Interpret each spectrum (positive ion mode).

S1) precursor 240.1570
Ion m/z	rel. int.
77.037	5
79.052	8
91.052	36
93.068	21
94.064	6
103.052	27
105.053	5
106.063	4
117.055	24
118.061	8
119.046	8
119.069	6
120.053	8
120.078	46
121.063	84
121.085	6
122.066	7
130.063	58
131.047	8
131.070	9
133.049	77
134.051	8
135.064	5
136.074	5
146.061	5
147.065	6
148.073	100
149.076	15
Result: The ion is C13H22NO3+. Much of the strong signal is not assigned to this ion. Retention 0.3 min.

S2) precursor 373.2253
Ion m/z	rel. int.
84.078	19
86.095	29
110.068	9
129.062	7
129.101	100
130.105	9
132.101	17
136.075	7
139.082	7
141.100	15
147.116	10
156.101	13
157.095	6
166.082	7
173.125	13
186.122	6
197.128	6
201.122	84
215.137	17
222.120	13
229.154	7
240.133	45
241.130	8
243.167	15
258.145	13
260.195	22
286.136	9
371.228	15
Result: Fragments with one fitting formula: 147.116 C11H15+, 86.095 C5H12N+. Retention 2.9 min.

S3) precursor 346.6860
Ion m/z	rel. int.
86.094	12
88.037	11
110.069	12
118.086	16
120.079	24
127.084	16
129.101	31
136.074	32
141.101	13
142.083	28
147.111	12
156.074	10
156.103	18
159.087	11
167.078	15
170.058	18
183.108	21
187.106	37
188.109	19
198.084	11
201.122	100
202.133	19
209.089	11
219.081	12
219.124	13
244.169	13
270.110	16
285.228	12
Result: Fragments with one fitting formula: 118.086 C5H12NO2+. Retention 2.9 min.

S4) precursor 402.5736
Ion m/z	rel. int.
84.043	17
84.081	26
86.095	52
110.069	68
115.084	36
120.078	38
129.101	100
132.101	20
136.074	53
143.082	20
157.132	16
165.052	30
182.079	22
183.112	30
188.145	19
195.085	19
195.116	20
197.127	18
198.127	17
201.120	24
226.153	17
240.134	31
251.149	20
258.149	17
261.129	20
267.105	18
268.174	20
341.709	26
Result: Fragments with one fitting formula: 86.095 C5H12N+, 84.081 C5H10N+. Retention 2.8 min.

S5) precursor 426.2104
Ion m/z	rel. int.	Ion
102.054	11	C4H8NO2+
110.068	11
120.077	9	C3H10N3O2+
129.102	15	C6H13N2O+
130.088	6
132.102	7
136.073	24
141.063	8
147.109	18
157.061	9	C6H9N2O3+
166.059	7	C7H8N3O2+
166.086	12	C9H12NO2+
181.060	27	C8H9N2O3+
185.089	7
197.127	6	C10H17N2O2+
199.074	6	C13H11O2+
217.080	37
226.156	7	C16H20N+
229.155	6	C11H21N2O3+
237.122	29	C12H17N2O3+
244.164	100	C11H22N3O3+
245.078	15
245.168	11
247.104	6
314.118	6
328.112	7
330.144	9	C17H20N3O4+ loss of C5H8N2
346.134	6
Result: Best ion formula, uncertain: C22H28N5O4+. A better scan would help confirm this. Estimated probability 0.65. Retention 2.9 min.

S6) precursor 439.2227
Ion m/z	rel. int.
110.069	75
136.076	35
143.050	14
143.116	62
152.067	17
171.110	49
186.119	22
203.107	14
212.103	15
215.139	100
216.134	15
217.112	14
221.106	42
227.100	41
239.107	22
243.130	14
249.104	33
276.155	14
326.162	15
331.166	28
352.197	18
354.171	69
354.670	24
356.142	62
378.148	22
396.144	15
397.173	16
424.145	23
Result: Mass differences fit C3H6 to 397.173. Retention 2.8 min.

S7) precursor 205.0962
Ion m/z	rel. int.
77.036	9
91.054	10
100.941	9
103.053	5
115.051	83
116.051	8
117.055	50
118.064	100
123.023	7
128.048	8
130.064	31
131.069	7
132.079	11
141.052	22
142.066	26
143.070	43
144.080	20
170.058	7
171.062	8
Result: Best ion formula, uncertain: C11H13N2O2+. A better scan would help confirm this. Retention 2.3 min.

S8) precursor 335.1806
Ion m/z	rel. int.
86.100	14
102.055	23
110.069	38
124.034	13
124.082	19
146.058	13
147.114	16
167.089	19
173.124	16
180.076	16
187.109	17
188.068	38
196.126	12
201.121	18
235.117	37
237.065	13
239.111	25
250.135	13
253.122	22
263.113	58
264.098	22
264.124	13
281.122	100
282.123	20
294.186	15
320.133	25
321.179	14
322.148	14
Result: Fragments with one fitting formula: 102.055 C4H8NO2+. Retention 2.8 min.

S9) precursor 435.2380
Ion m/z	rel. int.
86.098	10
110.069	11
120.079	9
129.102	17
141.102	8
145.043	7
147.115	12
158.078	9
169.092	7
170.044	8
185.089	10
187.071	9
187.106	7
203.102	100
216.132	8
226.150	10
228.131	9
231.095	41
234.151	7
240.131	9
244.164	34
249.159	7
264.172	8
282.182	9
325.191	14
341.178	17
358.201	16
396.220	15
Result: Fragments with one fitting formula: 141.102 C7H13N2O+. Retention 2.8 min.

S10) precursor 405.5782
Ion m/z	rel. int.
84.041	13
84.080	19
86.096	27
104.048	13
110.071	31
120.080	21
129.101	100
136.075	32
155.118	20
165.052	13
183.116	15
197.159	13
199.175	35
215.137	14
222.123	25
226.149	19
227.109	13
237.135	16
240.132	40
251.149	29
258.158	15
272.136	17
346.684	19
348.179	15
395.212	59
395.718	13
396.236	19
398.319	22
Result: Fragments with one fitting formula: 155.118 C8H15N2O+, 86.096 C5H12N+, 84.080 C5H10N+. Retention 2.9 min.

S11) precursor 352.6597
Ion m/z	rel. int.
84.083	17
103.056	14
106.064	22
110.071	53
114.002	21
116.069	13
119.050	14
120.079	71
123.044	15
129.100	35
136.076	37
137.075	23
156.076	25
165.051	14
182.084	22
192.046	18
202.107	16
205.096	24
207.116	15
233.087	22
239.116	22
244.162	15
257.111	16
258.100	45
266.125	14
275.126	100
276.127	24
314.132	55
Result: Fragments with one fitting formula: 123.044 C7H7O2+, 116.069 C5H10NO2+. Retention 2.9 min.

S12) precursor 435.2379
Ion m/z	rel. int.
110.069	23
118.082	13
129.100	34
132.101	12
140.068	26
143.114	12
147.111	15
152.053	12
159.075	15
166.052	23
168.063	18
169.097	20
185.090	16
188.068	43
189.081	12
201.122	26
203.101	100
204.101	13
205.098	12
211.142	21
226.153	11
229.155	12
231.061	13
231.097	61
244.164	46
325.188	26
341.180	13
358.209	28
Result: Fragments with one fitting formula: 147.111 C6H15N2O2+. Retention 0.7 min.

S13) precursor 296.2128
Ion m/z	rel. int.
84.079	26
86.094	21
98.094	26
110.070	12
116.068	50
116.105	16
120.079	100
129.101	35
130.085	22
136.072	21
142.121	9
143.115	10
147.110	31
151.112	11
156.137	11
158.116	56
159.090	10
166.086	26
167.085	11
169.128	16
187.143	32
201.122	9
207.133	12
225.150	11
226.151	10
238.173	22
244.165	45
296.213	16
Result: Fragments with one fitting formula: 147.110 C6H15N2O2+, 86.094 C5H12N+, 84.079 C5H10N+. Retention 0.7 min.

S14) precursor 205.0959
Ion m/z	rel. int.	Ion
89.039	3
90.044	4
91.053	22	C7H7+
103.053	6	C8H7+
105.070	4
115.052	66	C9H7+ loss of C2H6N2O2
116.057	14
117.056	57
118.063	100
119.066	15
127.053	8	C10H7+ loss of CH6N2O2
130.063	41	C9H8N+ loss of C2H5NO2
131.068	4
132.080	22	C9H10N+ loss of C2H3NO2
133.083	4
140.047	5
141.055	3
142.063	31	C10H8N+ loss of CH5NO2
143.070	74
144.077	24
146.059	13	C9H8NO+ loss of C2H5NO
170.060	8	C11H8NO+ loss of H2O + NH3
Result: Tentatively Tryptophan, NC(Cc1c[nH]c2ccccc12)C(=O)O (C11H12N2O2, [M+H]+). Estimated probability 0.51. Retention 0.7 min.
Ranked candidates for C11H12N2O2 [M+H]+: Tryptophan, NC(Cc1c[nH]c2ccccc12)C(=O)O 0.51 | none of these 0.49

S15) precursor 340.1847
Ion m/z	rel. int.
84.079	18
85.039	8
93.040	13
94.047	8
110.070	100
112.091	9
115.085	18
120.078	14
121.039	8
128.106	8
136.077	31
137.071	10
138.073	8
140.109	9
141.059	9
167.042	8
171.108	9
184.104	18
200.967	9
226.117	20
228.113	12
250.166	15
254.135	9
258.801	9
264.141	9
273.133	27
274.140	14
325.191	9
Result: Fragments with one fitting formula: 115.085 C5H11N2O+, 85.039 C3H5N2O+. Retention 2.6 min.

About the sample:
Sample origin: Homo sapiens
MS platform: maXis
Extract: ethyl acetate and methanol
Clinical group: cystic fibrosis
Material: sputum
Method: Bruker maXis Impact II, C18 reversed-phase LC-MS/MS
Study: Longitudinal CF Sputum Samples
